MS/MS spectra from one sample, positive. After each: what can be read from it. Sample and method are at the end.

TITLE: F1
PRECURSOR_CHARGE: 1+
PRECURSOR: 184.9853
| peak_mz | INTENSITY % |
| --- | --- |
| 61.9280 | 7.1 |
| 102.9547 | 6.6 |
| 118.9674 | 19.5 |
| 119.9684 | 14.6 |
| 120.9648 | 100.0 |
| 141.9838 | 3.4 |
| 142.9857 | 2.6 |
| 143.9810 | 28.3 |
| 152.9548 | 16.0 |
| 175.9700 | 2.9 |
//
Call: Reads as inorganic or metal-containing ion. (p = 0.80). RT = 11.0 min

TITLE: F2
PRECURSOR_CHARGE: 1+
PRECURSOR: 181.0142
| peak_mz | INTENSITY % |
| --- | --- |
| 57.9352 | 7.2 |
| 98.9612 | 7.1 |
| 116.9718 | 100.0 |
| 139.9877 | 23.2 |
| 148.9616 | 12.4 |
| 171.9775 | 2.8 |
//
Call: Reads as inorganic or metal-containing ion. (p = 0.80). RT = 11.0 min

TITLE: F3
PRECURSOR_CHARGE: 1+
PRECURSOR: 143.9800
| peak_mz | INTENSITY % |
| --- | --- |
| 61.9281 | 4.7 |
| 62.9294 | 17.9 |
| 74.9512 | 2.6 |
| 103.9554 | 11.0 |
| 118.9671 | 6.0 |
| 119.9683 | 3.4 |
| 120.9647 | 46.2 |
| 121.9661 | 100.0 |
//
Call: Reads as inorganic or metal-containing ion. (p = 0.80). RT = 11.1 min

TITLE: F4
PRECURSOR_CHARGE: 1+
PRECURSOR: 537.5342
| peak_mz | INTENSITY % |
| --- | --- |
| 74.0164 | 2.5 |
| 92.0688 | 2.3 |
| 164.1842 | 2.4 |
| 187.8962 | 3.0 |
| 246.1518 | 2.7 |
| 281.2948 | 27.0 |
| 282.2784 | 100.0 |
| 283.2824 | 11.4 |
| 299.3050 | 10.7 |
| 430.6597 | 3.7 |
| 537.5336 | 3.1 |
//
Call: Tentatively N-[2-(hexadecanoylamino)ethyl]hexadecanamide, CCCCCCCCCCCCCCCC(=O)NCCNC(=O)CCCCCCCCCCCCCCC or a related isomer (C34H68N2O2, [M+H]+). Likely class: Fatty Acyls. (p = 0.68). RT = 11.1 min.
Annotated peaks: 281.2948: C18H37N2+ | 282.2784: C18H36NO+ | 299.3050: C18H39N2O+ | 537.5336: C34H69N2O2+ precursor
Possible structures for C34H68N2O2 [M+H]+ (probability): N-[2-(hexadecanoylamino)ethyl]hexadecanamide, CCCCCCCCCCCCCCCC(=O)NCCNC(=O)CCCCCCCCCCCCCCC: 68% | other: 32%

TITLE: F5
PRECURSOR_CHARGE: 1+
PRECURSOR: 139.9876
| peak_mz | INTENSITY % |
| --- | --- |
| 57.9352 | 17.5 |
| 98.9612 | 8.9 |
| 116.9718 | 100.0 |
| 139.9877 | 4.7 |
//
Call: Reads as inorganic or metal-containing ion. (p = 0.80). RT = 11.4 min

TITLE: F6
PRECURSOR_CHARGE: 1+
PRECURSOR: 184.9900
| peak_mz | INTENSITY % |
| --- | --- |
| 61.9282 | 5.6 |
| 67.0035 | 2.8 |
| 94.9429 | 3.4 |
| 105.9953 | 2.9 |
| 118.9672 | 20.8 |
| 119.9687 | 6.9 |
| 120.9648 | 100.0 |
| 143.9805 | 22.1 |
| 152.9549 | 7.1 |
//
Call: Reads as inorganic or metal-containing ion. (p = 0.80). RT = 11.5 min

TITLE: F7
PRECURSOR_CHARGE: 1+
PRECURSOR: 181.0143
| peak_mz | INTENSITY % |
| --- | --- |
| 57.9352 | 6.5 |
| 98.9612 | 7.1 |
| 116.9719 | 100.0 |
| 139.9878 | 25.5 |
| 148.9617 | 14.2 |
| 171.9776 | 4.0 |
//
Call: Reads as inorganic or metal-containing ion. (p = 0.80). RT = 11.6 min

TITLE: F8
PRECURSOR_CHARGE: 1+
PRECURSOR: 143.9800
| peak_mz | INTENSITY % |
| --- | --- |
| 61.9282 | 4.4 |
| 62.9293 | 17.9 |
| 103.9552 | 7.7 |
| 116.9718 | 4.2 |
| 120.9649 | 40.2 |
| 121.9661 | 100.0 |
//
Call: Reads as inorganic or metal-containing ion. (p = 0.80). RT = 11.6 min

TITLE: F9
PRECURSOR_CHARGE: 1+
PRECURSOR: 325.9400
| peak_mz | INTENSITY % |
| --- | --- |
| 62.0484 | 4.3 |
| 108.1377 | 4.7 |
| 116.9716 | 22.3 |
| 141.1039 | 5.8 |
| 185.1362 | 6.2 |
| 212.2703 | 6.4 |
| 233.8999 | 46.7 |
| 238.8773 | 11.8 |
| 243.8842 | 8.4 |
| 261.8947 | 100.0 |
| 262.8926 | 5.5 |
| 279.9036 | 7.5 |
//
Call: Reads as inorganic or metal-containing ion. (p = 0.80). RT = 11.7 min

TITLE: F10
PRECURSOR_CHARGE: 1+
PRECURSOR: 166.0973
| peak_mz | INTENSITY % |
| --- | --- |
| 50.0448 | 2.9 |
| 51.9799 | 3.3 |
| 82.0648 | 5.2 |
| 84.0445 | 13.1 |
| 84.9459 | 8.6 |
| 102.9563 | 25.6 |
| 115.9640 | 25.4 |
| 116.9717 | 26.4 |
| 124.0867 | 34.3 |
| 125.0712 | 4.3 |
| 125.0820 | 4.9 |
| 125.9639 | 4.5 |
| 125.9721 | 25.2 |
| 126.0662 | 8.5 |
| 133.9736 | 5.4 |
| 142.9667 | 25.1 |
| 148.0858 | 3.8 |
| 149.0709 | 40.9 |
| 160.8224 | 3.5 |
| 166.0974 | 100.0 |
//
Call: Ion formula C8H12N3O+; adduct and structure open. RT = 11.7 min

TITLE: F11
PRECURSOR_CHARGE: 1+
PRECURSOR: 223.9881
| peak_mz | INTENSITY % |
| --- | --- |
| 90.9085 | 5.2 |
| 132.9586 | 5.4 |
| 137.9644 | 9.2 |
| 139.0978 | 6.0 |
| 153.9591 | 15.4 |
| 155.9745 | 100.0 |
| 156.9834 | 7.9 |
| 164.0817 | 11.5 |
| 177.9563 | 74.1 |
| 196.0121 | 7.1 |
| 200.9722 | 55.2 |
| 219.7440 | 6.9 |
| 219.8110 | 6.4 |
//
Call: Reads as inorganic or metal-containing ion. (p = 0.80). RT = 11.7 min

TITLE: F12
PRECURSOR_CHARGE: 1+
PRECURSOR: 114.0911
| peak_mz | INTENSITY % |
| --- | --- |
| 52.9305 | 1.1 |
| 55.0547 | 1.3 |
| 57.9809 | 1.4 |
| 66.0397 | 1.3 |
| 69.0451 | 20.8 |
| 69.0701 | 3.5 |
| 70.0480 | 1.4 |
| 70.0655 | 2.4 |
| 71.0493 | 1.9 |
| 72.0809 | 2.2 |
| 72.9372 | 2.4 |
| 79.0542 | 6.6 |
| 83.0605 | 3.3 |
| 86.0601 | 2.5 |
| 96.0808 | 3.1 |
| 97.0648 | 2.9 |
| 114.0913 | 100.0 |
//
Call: Ion formula C6H12NO+; adduct and structure open. RT = 11.7 min

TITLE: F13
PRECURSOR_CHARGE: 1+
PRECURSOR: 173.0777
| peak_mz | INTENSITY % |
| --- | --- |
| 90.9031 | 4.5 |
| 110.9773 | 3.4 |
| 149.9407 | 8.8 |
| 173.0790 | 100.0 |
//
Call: Reads as inorganic or metal-containing ion. This scan alone may not settle the call. (p = 0.77). RT = 11.7 min

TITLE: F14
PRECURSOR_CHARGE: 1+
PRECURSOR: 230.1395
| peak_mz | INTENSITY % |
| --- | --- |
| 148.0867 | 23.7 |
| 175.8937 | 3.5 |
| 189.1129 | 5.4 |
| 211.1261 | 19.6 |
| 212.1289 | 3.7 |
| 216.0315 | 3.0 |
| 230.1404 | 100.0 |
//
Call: Ion formula probably C12H16N5+. This scan alone may not settle the call. RT = 11.7 min

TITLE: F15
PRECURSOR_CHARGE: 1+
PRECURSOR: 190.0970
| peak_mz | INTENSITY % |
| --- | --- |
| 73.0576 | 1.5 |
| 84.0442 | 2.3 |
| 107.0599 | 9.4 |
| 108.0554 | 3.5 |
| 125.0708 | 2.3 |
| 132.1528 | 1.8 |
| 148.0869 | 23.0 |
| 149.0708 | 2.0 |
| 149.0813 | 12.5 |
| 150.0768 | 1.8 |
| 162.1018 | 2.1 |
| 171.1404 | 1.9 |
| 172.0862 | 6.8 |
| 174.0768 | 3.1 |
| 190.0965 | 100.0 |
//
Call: C10H12N3O+; most likely C10H11N3O as [M+H]+. No structure assigned. (p = 0.76). RT = 11.7 min.
Annotated peaks: 84.0442: C4H6NO+ | 107.0599: C6H7N2+ loss of C4H5NO | 108.0554: C5H6N3+ loss of C5H6O | 125.0708: C6H9N2O+ loss of C4H3N | 148.0869: C8H10N3+ loss of C2H2O | 149.0708: C8H9N2O+ loss of C2H3N | 162.1018: C9H12N3+ loss of CO | 172.0862: C10H10N3+ loss of H2O | 190.0965: C10H12N3O+ precursor
Possible structures for C10H11N3O [M+H]+ (probability): Cc1cc(C)n2c(=O)cc(C)nc2n1 (in silico): 10% | other: 90%

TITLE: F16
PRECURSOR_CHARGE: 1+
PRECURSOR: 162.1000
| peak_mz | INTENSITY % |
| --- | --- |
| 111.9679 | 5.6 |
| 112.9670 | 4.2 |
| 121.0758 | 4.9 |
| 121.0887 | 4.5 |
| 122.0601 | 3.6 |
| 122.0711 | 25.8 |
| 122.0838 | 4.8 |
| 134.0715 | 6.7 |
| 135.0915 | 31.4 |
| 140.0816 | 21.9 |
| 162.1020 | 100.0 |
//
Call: C9H12N3+; most likely C9H11N3 as [M+H]+. No structure assigned. (p = 0.84). RT = 11.8 min.
Annotated peaks: 121.0758: C7H9N2+ loss of C2H3N | 121.0887: C8H11N+• | 122.0711: C6H8N3+ loss of C3H4 | 122.0838: C7H10N2+• | 134.0715: C7H8N3+ loss of C2H4 | 135.0915: C8H11N2+ loss of HCN | 162.1020: C9H12N3+ precursor

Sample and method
Species: Homo sapiens
Mass spectrometer: Q Exactive
Preparation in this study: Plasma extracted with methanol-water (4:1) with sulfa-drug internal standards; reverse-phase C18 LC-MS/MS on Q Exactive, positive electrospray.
Time: Visit1
Method: C18 positive mode Q Exactive
Material: blood plasma
Sampling clock time: 5:20
Extract: methanol-water (4:1)
Clinical group: sleep deprivation
Study: ONR Primary - Human-Plasma
Repository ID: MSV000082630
